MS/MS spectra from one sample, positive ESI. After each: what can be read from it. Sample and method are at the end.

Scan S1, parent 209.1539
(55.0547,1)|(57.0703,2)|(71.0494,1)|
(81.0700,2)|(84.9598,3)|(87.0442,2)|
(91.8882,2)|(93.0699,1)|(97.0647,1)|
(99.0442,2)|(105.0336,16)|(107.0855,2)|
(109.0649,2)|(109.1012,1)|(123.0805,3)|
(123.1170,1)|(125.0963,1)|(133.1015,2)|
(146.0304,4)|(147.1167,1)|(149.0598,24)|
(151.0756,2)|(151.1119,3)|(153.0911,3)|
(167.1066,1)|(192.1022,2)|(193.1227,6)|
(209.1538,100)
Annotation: Tentative composition C13H21O2+. RT = 4.4 min

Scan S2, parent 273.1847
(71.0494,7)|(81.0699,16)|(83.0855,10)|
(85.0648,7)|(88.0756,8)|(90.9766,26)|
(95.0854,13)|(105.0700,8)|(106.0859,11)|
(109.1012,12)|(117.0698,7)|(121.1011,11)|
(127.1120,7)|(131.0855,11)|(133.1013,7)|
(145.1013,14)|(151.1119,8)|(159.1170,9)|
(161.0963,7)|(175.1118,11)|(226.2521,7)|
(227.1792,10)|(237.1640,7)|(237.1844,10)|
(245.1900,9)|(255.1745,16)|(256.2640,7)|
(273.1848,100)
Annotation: Ion formula C18H25O2+; adduct and structure open. Confidence 0.97. RT = 4.4 min.
Fragment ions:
  273.1848: C18H25O2+ precursor
  255.1745: C18H23O+
  245.1900: C17H25O+
  237.1640: C18H21+
  227.1792: C17H23+
  175.1118: C12H15O+
  161.0963: C11H13O+
  159.1170: C12H15+
  151.1119: C10H15O+
  145.1013: C11H13+
  133.1013: C10H13+
  131.0855: C10H11+
  127.1120: C8H15O+
  121.1011: C9H13+
  117.0698: C9H9+
  109.1012: C8H13+
  105.0700: C8H9+
  95.0854: C7H11+
  85.0648: C5H9O+
  83.0855: C6H11+
  81.0699: C6H9+
  71.0494: C4H7O+

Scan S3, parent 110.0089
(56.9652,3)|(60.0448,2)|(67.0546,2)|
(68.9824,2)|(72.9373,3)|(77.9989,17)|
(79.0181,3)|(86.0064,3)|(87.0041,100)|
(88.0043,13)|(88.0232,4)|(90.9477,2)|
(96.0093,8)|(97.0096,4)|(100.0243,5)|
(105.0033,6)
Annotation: Reads as magnesium adduct ion (MgC3H4NO2+). Confidence 0.94. RT = 4.4 min
